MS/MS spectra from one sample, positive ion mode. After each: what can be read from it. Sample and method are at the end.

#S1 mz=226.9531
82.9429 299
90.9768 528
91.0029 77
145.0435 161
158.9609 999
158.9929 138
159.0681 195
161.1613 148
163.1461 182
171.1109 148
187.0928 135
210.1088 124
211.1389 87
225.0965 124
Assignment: Reads as inorganic or metal-containing ion. A better scan would help confirm this. RT 558 s.

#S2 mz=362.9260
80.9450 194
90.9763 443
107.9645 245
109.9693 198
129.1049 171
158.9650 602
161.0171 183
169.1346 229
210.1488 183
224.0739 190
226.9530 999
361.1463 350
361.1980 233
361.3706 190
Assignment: Reads as inorganic or metal-containing ion. A better scan would help confirm this. RT 586 s.

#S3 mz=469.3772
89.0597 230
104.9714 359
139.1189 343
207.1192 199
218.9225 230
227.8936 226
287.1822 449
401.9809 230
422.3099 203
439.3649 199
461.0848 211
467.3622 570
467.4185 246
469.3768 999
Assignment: Mass differences fit CH2O to 439.3649. By mass alone: 89.0597 C4H9O2+. Commonly read as 89.0597 (polyethylene glycol unit), though other structures fit. Formula: undetermined. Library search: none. RT 583 s.

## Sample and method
MS platform: maXis
Method: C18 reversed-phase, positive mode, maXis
Run type: blank
Title: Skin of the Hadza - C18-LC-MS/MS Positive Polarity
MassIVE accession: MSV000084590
